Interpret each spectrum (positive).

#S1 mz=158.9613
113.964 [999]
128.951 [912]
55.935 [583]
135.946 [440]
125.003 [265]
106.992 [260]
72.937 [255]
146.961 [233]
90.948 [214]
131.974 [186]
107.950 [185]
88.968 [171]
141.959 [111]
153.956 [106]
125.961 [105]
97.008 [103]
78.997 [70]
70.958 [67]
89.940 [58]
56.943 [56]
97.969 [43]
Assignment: Reads as inorganic or metal-containing ion. (p = 0.80). Retention 2 s.

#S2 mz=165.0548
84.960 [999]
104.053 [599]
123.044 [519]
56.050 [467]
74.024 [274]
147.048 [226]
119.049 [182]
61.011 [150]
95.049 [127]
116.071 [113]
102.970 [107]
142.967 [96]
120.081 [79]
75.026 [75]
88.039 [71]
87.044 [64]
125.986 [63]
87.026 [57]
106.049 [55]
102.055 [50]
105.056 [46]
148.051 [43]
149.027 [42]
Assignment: Best ion formula, uncertain: C9H9O3+. Some main peaks are unassigned, so the spectrum may be mixed. Retention 28 s.

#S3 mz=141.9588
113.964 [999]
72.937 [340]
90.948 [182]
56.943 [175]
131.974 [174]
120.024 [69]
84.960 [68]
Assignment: Reads as inorganic or metal-containing ion. (p = 0.80). Retention 30 s.

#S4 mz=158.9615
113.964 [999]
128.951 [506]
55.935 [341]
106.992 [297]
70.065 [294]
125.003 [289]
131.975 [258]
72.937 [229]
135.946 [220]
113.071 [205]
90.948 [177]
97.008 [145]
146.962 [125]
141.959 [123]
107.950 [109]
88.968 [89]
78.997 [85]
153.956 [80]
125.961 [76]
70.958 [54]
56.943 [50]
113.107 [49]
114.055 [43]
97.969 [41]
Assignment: Reads as inorganic or metal-containing ion. (p = 0.80). Retention 31 s.

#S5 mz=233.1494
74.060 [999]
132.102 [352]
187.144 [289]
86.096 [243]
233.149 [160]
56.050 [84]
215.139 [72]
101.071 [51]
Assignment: C10H21N2O4+; most likely C10H20N2O4 as [M+H]+. No structure assigned. (p = 0.99). Retention 35 s.
Structure candidates for C10H20N2O4 [M+H]+, most likely first: Threonylleucine, CC(C)CC(NC(=O)C(N)C(C)O)C(=O)O (0.30) | Thr-Ile, CCC(C)C(NC(=O)C(N)C(C)O)C(=O)O (0.10) | none of these (0.60)
Assigned peaks: 56.050 C3H6N+ (C7H15NO4 lost) | 74.060 C3H8NO+ (C7H13NO3 lost) | 86.096 C5H12N+ (C5H9NO4 lost) | 101.071 C4H9N2O+ (C6H12O3 lost) | 132.102 C6H14NO2+ (C4H7NO2 lost) | 187.144 C9H19N2O2+ (CH2O2 lost) | 215.139 C10H19N2O3+ (H2O lost) | 233.149 precursor

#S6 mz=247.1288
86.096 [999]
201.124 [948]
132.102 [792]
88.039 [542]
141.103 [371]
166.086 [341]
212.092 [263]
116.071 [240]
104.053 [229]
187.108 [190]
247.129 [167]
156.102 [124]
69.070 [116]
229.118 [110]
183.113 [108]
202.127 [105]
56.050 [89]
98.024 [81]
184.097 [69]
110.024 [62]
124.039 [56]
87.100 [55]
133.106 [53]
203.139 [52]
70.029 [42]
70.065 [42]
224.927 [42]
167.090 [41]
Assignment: C10H19N2O5+; most likely C10H18N2O5 as [M+H]+. No structure assigned. (p = 0.97). Retention 37 s.
Structure candidates for C10H18N2O5 [M+H]+, most likely first: aspartylleucine, CC(C)CC(NC(=O)C(N)CC(=O)O)C(=O)O (0.30) | Asp-Ile, CCC(C)C(NC(=O)C(N)CC(=O)O)C(=O)O (0.23) | none of these (0.47)
Assigned peaks: 56.050 C3H6N+ (C7H13NO5 lost) | 69.070 C5H9+ (C5H10N2O5 lost) | 70.029 C3H4NO+ (C7H15NO4 lost) | 70.065 C4H8N+ (C6H11NO5 lost) | 86.096 C5H12N+ (C5H7NO5 lost) | 88.039 C3H6NO2+ (C7H13NO3 lost) | 98.024 C4H4NO2+ (C6H15NO3 lost) | 110.024 C5H4NO2+ (C5H15NO3 lost) | 116.071 C5H10NO2+ (C5H9NO3 lost) | 124.039 C6H6NO2+ (C4H13NO3 lost) | 132.102 C6H14NO2+ (C4H5NO3 lost) | 141.103 C7H13N2O+ (C3H6O4 lost) | 156.102 C8H14NO2+ (C2H5NO3 lost) | 166.086 C9H12NO2+ (CH7NO3 lost) | 183.113 C9H15N2O2+ (CH2O2 + H2O lost) | 184.097 C9H14NO3+ (CH5NO2 lost) | 187.108 C8H15N2O3+ (C2H4O2 lost) | 201.124 C9H17N2O3+ (CH2O2 lost) | 203.139 C9H19N2O3+ (CO2 lost) | 212.092 C10H14NO4+ (H2O + NH3 lost) | 229.118 C10H17N2O4+ (H2O lost) | 247.129 precursor

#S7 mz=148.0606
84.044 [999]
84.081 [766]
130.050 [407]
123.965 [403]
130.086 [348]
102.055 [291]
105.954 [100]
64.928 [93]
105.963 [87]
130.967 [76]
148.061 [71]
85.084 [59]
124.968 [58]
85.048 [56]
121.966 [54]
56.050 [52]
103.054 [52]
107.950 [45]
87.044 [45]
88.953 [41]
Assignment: [M+H]+ of C5H9NO4, probably glutamic acid, NC(CCC(=O)O)C(=O)O. (p = 0.80). Retention 42 s.
Structure candidates for C5H9NO4 [M+H]+, most likely first: glutamic acid, NC(CCC(=O)O)C(=O)O (0.80) | none of these (0.20)
Assigned peaks: 56.050 C3H6N+ (C2H4O4 lost) | 84.044 C4H6NO+ (CH2O2 + H2O lost) | 87.044 C4H7O2+ (CH3NO2 lost) | 102.055 C4H8NO2+ (CH2O2 lost) | 130.050 C5H8NO3+ (H2O lost) | 148.061 precursor

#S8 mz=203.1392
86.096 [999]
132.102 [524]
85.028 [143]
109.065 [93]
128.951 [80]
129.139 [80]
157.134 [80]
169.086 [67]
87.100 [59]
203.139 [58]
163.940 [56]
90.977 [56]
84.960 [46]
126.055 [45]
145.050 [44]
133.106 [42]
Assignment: Tentatively Ala-Leu, CC(C)CC(NC(=O)C(C)N)C(=O)O or a related isomer (C9H18N2O3, [M+H]+). (p = 0.63). Retention 43 s.
Structure candidates for C9H18N2O3 [M+H]+, most likely first: Ala-Leu, CC(C)CC(NC(=O)C(C)N)C(=O)O (0.63) | Ala-Ile, CCC(C)C(NC(=O)C(C)N)C(=O)O (0.05) | none of these (0.32)
Assigned peaks: 85.028 C4H5O2+ (C5H14N2O lost) | 86.096 C5H12N+ (C4H7NO3 lost) | 109.065 C7H9O+ (C2H10N2O2 lost) | 126.055 C6H8NO2+ (C3H11NO lost) | 129.139 C7H17N2+ (C2H2O3 lost) | 132.102 C6H14NO2+ (C3H5NO lost) | 157.134 C8H17N2O+ (CH2O2 lost) | 203.139 precursor

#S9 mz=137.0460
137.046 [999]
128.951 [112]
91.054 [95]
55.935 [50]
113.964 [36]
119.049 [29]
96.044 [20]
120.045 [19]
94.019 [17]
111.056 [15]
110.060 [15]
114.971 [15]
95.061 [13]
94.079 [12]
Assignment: Best ion formula, uncertain: C5H5N4O+. This scan alone may not settle the call. Retention 43 s.

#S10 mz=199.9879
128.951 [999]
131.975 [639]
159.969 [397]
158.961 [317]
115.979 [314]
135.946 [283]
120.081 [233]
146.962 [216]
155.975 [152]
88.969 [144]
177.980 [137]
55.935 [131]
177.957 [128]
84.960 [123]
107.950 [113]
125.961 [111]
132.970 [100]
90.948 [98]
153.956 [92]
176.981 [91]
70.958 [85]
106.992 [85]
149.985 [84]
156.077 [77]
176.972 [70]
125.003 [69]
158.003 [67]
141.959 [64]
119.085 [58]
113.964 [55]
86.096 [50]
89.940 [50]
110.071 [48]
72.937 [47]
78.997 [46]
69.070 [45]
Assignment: Reads as inorganic or metal-containing ion. (p = 0.80). Retention 45 s.

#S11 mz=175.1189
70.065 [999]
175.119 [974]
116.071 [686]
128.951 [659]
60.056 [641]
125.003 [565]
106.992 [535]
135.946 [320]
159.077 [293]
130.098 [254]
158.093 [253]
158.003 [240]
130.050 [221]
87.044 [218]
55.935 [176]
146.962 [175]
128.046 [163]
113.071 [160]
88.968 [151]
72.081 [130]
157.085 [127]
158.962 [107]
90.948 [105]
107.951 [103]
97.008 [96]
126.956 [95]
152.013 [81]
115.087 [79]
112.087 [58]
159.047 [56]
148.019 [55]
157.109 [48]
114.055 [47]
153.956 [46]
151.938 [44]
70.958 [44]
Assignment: [M+H]+ of C6H14N4O2, probably Arginine, NC(N)=NCCCC(N)C(=O)O. Retention 47 s.

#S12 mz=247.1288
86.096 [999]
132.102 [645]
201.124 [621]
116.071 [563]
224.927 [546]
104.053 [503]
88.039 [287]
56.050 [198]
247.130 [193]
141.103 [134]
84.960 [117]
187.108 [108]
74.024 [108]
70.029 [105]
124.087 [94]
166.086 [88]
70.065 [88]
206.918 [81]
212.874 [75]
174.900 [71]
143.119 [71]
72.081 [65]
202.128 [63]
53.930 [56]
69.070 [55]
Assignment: Tentatively Asp-Ile, CCC(C)C(NC(=O)C(N)CC(=O)O)C(=O)O or a related isomer (C10H18N2O5, [M+H]+). (p = 0.60). Retention 48 s.
Structure candidates for C10H18N2O5 [M+H]+, most likely first: Asp-Ile, CCC(C)C(NC(=O)C(N)CC(=O)O)C(=O)O (0.60) | aspartylleucine, CC(C)CC(NC(=O)C(N)CC(=O)O)C(=O)O (0.11) | none of these (0.29)
Assigned peaks: 56.050 C3H6N+ (C7H13NO5 lost) | 69.070 C5H9+ (C5H10N2O5 lost) | 70.029 C3H4NO+ (C7H15NO4 lost) | 70.065 C4H8N+ (C6H11NO5 lost) | 72.081 C4H10N+ (C6H9NO5 lost) | 74.024 C2H4NO2+ (C8H15NO3 lost) | 86.096 C5H12N+ (C5H7NO5 lost) | 88.039 C3H6NO2+ (C7H13NO3 lost) | 116.071 C5H10NO2+ (C5H9NO3 lost) | 132.102 C6H14NO2+ (C4H5NO3 lost) | 141.103 C7H13N2O+ (C3H6O4 lost) | 143.119 C7H15N2O+ (C3H4O4 lost) | 166.086 C9H12NO2+ (CH7NO3 lost) | 187.108 C8H15N2O3+ (C2H4O2 lost) | 201.124 C9H17N2O3+ (CH2O2 lost) | 247.130 precursor

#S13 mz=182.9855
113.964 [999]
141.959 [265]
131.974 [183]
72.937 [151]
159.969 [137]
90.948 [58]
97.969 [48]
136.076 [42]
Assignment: Reads as inorganic or metal-containing ion. (p = 0.80). Retention 49 s.

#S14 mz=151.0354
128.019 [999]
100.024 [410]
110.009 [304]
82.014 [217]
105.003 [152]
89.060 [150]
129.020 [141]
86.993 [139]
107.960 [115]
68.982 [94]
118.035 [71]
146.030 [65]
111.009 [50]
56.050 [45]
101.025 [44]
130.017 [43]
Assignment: Reads as magnesium adduct ion (MgC5H7N2O2+). (p = 0.79). Retention 49 s.

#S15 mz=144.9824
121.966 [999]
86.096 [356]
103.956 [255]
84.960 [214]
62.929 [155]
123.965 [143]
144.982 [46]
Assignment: Reads as inorganic or metal-containing ion. (p = 0.80). Retention 49 s.

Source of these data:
Species: Homo sapiens
MS platform: Q Exactive
Preparation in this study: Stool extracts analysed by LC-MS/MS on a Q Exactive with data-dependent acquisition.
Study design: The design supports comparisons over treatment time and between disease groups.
Time: week 2
Material: feces
Clinical group: inflammatory bowel disease
Dataset: Untargeted Metabolomics Samples UCSD
MassIVE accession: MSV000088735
